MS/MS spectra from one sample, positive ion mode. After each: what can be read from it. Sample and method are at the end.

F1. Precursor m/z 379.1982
Peak: 334.178 / 367 [C17H24N3O4+ (CH3NO lost)]
Peak: 295.176 / 307 [C14H23N4O3+ (C4H4O2 lost)]
Peak: 259.145 / 431 [C15H19N2O2+]
Peak: 232.125 / 204
Peak: 205.098 / 895 [C11H13N2O2+]
Peak: 177.106 / 653
Peak: 175.101 / 325
Peak: 157.091 / 391
Peak: 120.080 / 1000 [C8H10N+]
Peak: 72.083 / 720
Annotation: C18H27N4O5+; most likely C18H26N4O5 as [M+H]+. No structure assigned. A better scan would help confirm this. (p = 0.92). RT = 381 s.
Chance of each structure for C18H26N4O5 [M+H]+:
  0.14 CC(C)C(NC(=O)CNC(=O)C(N)Cc1ccccc1)C(=O)NCC(=O)O (in silico)
  0.86 other

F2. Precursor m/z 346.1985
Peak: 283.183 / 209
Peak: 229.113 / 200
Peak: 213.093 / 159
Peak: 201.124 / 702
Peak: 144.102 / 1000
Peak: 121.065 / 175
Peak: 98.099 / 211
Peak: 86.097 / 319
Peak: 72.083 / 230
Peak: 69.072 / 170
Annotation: Low-mass fragments fit 86.097 C5H12N+. RT = 380 s

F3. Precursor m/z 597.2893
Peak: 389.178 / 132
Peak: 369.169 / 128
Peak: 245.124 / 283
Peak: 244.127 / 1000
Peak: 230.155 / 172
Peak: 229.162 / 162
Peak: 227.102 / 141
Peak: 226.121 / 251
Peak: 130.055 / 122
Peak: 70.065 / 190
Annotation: Low-mass fragments fit 70.065 C4H8N+. RT = 384 s

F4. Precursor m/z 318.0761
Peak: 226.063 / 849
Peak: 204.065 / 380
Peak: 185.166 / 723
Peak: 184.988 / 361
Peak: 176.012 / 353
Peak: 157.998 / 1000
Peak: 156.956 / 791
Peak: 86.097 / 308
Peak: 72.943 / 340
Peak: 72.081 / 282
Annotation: Low-mass fragments fit 86.097 C5H12N+, 72.081 C4H10N+. RT = 374 s

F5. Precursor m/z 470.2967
Peak: 470.292 / 276 [precursor]
Peak: 355.235 / 705 [C17H31N4O4+]
Peak: 244.129 / 210 [C10H18N3O4+]
Peak: 227.175 / 333 [C12H23N2O2+]
Peak: 227.103 / 675 [C10H15N2O4+]
Peak: 226.119 / 1000 [C10H16N3O3+]
Peak: 199.183 / 504
Peak: 101.071 / 172 [C4H9N2O+]
Peak: 86.096 / 385 [C5H12N+]
Peak: 84.045 / 184 [C4H6NO+]
Annotation: C22H40N5O6+; most likely C22H39N5O6 as [M+H]+. No structure assigned. (p = 0.89). RT = 379 s

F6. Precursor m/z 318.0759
Peak: 272.169 / 146
Peak: 226.066 / 1000 [C14H9FNO+ (C2H4O4 lost)]
Peak: 225.029 / 665
Peak: 185.995 / 323
Peak: 176.011 / 177
Peak: 172.110 / 155
Peak: 158.005 / 814
Peak: 142.976 / 493
Peak: 74.951 / 179
Peak: 55.938 / 210
Annotation: Ion formula probably C16H13FNO5+. (p = 0.54). RT = 377 s

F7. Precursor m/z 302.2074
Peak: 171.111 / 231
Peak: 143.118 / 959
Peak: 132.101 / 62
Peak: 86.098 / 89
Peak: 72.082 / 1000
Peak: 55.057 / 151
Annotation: Ion formula probably C14H28N3O4+. The call may need more than this one scan. RT = 379 s

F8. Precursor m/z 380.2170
Peak: 362.180 / 171
Peak: 362.099 / 114
Peak: 263.137 / 158
Peak: 235.141 / 904
Peak: 217.163 / 111
Peak: 190.121 / 83
Peak: 136.076 / 1000 [C8H10NO+]
Peak: 119.056 / 180
Peak: 91.057 / 100
Peak: 72.082 / 274 [C4H10N+]
Annotation: Tentatively Tyr-Val-Val, CC(C)C(NC(=O)C(NC(=O)C(N)Cc1ccc(O)cc1)C(C)C)C(=O)O or a related isomer (C19H29N3O5, [M+H]+). (p = 0.51). RT = 382 s.
Chance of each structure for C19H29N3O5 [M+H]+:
  0.23 Val-tyr-val, CC(C)C(N)C(=O)NC(Cc1ccc(O)cc1)C(=O)NC(C(=O)O)C(C)C
  0.07 Tyr-Val-Val, CC(C)C(NC(=O)C(NC(=O)C(N)Cc1ccc(O)cc1)C(C)C)C(=O)O
  0.70 other

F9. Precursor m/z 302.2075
Peak: 231.176 / 69
Peak: 171.113 / 272 [C8H15N2O2+]
Peak: 143.118 / 1000 [C7H15N2O+]
Peak: 132.099 / 66
Peak: 86.098 / 90 [C5H12N+]
Peak: 72.083 / 952
Peak: 55.057 / 115
Annotation: Ion formula probably C14H28N3O4+. The call may need more than this one scan. (p = 0.59). RT = 378 s

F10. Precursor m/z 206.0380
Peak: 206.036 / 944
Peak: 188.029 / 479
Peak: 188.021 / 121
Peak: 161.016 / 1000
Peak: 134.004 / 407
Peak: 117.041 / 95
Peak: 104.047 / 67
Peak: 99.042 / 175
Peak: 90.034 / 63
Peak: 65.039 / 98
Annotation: Losses from the precursor: H2O to 188.029. Low-mass fragments fit 90.034 C6H4N+, 65.039 C5H5+. RT = 373 s

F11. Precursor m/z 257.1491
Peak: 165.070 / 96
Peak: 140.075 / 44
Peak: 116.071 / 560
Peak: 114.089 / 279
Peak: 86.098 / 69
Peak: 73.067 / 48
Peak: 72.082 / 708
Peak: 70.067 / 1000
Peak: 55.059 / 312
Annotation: Ion formula probably C12H21N2O4+. This ion alone may not settle the call. RT = 384 s

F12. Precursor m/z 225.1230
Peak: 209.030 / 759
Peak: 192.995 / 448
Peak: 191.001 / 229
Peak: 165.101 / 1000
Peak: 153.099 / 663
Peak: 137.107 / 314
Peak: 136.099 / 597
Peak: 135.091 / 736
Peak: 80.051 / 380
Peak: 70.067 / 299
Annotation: Ion formula probably C11H17N2O3+. The call may need more than this one scan. RT = 382 s

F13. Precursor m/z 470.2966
Peak: 355.235 / 1000 [C17H31N4O4+]
Peak: 310.211 / 176 [C16H28N3O3+]
Peak: 293.122 / 205
Peak: 244.138 / 197
Peak: 227.175 / 439 [C12H23N2O2+]
Peak: 227.100 / 767 [C5H15N4O6+]
Peak: 226.119 / 618 [C10H16N3O3+]
Peak: 199.181 / 570 [C11H23N2O+]
Peak: 101.072 / 301 [C4H9N2O+]
Peak: 86.097 / 552 [C5H12N+]
Annotation: C22H40N5O6+; most likely C22H39N5O6 as [M+H]+. No structure assigned. (p = 0.86). RT = 374 s

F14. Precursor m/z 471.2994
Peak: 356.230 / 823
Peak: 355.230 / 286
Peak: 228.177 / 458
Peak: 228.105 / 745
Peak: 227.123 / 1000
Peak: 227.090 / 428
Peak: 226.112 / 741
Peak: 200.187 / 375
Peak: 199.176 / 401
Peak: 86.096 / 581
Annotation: C22H40N5O6+; most likely C22H39N5O6 as [M+H]+. No structure assigned. The selected precursor is its M+1 isotope peak. (p = 0.78). RT = 378 s

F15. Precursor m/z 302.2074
Peak: 231.170 / 117 [C11H23N2O3+ (C3H5NO lost)]
Peak: 171.113 / 224 [C8H15N2O2+]
Peak: 157.135 / 49 [C8H17N2O+]
Peak: 143.118 / 1000 [C7H15N2O+]
Peak: 132.102 / 93 [C6H14NO2+]
Peak: 86.099 / 232
Peak: 72.083 / 945
Peak: 55.057 / 94
Annotation: Ion formula probably C14H28N3O4+. The call may need more than this one scan. (p = 0.61). RT = 382 s

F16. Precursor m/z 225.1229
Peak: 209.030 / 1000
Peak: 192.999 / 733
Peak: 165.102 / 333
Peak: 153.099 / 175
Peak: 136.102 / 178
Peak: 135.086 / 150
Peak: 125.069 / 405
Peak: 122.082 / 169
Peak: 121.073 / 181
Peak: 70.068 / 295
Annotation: Ion formula probably C11H17N2O3+. Much of the strong signal is not assigned to this ion. RT = 380 s

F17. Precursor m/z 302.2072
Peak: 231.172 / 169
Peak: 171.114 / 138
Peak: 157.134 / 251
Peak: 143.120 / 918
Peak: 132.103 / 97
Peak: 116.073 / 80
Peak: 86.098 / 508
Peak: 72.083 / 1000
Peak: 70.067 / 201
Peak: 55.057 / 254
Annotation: Ion formula probably C14H28N3O4+. The call may need more than this one scan. Much of the strong signal is not assigned to this ion. RT = 385 s

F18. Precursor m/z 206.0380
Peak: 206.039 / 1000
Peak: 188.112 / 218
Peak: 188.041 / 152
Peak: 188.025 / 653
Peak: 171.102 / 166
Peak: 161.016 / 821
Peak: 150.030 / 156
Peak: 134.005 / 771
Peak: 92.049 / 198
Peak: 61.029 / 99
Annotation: No confident match or formula. RT = 378 s

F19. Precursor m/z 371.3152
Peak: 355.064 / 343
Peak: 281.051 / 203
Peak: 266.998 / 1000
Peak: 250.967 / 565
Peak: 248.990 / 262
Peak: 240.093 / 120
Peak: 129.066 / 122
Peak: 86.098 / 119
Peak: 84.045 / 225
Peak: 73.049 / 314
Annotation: Likely siloxane background ion. (p = 0.95). RT = 372 s

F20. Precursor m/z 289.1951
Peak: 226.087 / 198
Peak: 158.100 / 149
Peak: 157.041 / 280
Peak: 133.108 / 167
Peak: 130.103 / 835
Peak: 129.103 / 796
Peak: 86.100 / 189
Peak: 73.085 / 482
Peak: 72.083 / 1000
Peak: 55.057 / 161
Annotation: Composition C13H26N3O4+; not identified further. The selected precursor is its M+1 isotope peak. RT = 377 s

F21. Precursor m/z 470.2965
Peak: 355.238 / 1000
Peak: 282.184 / 174 [C19H24NO+]
Peak: 244.128 / 193 [C10H18N3O4+]
Peak: 227.170 / 254
Peak: 227.104 / 786 [C10H15N2O4+]
Peak: 226.117 / 727
Peak: 199.176 / 356
Peak: 116.075 / 140
Peak: 101.070 / 266
Peak: 86.098 / 646
Annotation: C22H40N5O6+; most likely C22H39N5O6 as [M+H]+. No structure assigned. (p = 0.89). RT = 372 s

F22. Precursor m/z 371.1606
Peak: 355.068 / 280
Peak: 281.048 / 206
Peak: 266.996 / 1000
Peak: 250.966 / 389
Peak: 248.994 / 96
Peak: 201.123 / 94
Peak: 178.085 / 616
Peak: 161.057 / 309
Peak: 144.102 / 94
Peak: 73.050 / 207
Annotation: No annotation. RT = 381 s

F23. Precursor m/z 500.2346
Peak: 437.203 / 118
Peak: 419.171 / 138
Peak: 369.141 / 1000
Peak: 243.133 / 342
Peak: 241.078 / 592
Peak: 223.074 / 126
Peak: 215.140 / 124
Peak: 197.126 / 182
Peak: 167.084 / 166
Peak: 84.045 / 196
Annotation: Low-mass fragments fit 84.045 C4H6NO+. RT = 380 s

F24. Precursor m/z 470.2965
Peak: 355.233 / 1000 [C17H31N4O4+]
Peak: 244.130 / 253 [C10H18N3O4+]
Peak: 242.153 / 257
Peak: 227.177 / 326 [C12H23N2O2+]
Peak: 227.104 / 940 [C10H15N2O4+]
Peak: 226.119 / 926 [C10H16N3O3+]
Peak: 199.181 / 770 [C11H23N2O+]
Peak: 101.071 / 272 [C4H9N2O+]
Peak: 86.098 / 590
Peak: 84.046 / 335
Annotation: C22H40N5O6+; most likely C22H39N5O6 as [M+H]+. No structure assigned. (p = 0.90). RT = 385 s

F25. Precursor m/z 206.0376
Peak: 206.037 / 1000 [precursor]
Peak: 188.029 / 641 [C9H6N3S+ (H2O lost)]
Peak: 179.015 / 67 [C7H5N3OS+•]
Peak: 161.017 / 490 [C8H5N2S+ (CH3NO lost)]
Peak: 154.042 / 47
Peak: 151.039 / 108
Peak: 144.055 / 45 [C8H6N3+ (CH2OS lost)]
Peak: 134.006 / 446 [C7H4NS+ (C2H4N2O lost)]
Peak: 118.050 / 68
Peak: 117.042 / 95
Annotation: Tentatively [1,2,4]triazolo[3,4-b][1,3]benzothiazol-8-ylmethanol, OCc1cccc2sc3nncn3c12 (C9H7N3OS, [M+H]+). (p = 0.53). RT = 376 s.
Chance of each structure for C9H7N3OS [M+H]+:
  0.53 [1,2,4]triazolo[3,4-b][1,3]benzothiazol-8-ylmethanol, OCc1cccc2sc3nncn3c12
  0.47 other

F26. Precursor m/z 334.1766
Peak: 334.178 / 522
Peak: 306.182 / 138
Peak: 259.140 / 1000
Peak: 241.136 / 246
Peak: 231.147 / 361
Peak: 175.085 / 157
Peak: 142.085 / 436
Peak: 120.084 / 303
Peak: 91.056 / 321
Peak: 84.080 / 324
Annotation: Losses from the precursor: CO to 306.182. Low-mass fragments fit 84.080 C5H10N+. RT = 379 s

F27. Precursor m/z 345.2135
Peak: 345.216 / 803 [precursor]
Peak: 246.141 / 519
Peak: 229.121 / 528 [C13H15N3O+•]
Peak: 214.118 / 497 [C9H16N3O3+]
Peak: 212.090 / 751 [C8H12N4O3+•]
Peak: 187.107 / 293 [C8H15N2O3+]
Peak: 169.096 / 484 [C8H13N2O2+]
Peak: 166.086 / 414 [C9H12NO2+]
Peak: 141.102 / 375 [C7H13N2O+]
Peak: 72.082 / 1000
Annotation: Composition C15H29N4O5+; not identified further. (p = 1.00). RT = 381 s

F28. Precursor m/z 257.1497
Peak: 215.117 / 196
Peak: 183.089 / 108 [C9H13NO3+•]
Peak: 156.073 / 317
Peak: 142.078 / 64
Peak: 129.069 / 121
Peak: 116.071 / 1000 [C5H10NO2+]
Peak: 114.090 / 298
Peak: 81.052 / 72
Peak: 72.083 / 767
Peak: 70.066 / 822 [C4H8N+]
Annotation: Ion formula probably C12H21N2O4+. This ion alone may not settle the call. (p = 0.81). RT = 380 s

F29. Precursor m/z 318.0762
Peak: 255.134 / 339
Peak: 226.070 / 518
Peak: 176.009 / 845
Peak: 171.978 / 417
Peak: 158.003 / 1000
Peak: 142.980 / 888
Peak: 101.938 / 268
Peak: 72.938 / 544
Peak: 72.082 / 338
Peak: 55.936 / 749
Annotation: Low-mass fragments fit 72.082 C4H10N+. RT = 375 s

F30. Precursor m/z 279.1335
Peak: 279.132 / 49 [precursor]
Peak: 201.046 / 134
Peak: 149.023 / 1000 [C8H5O3+]
Peak: 121.029 / 121 [C7H5O2+]
Peak: 93.033 / 42 [C6H5O+]
Peak: 65.041 / 53
Annotation: Ion formula probably C14H19N2O4+. (p = 0.61). RT = 380 s

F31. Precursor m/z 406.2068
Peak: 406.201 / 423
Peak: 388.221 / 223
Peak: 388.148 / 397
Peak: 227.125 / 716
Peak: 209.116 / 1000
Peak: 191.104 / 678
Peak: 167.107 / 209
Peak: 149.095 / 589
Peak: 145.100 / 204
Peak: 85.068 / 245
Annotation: No confident match or formula. RT = 383 s

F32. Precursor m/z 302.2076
Peak: 231.168 / 46
Peak: 171.113 / 127 [C8H15N2O2+]
Peak: 157.135 / 58 [C8H17N2O+]
Peak: 143.118 / 990 [C7H15N2O+]
Peak: 132.104 / 112
Peak: 116.070 / 46 [C5H10NO2+]
Peak: 86.097 / 131 [C5H12N+]
Peak: 72.082 / 1000
Peak: 55.057 / 104
Annotation: Ion formula probably C14H28N3O4+. The call may need more than this one scan. (p = 0.58). RT = 381 s

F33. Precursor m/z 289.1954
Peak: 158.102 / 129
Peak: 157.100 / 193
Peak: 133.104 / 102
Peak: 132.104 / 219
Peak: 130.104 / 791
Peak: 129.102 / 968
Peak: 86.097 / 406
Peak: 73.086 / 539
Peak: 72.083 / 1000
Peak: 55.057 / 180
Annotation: Ion formula probably C13H26N3O4+. The selected precursor is its M+1 isotope peak. RT = 380 s

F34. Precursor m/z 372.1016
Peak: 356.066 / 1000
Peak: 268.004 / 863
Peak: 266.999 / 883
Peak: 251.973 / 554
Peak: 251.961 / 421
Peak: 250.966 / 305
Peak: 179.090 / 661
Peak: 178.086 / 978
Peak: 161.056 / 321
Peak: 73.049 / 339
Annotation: Not annotated. RT = 376 s

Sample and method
Source given for the study: vinegar
MS platform: Agilent 5977B,  TripleTOF5600
Material: commercial vinegar
Study: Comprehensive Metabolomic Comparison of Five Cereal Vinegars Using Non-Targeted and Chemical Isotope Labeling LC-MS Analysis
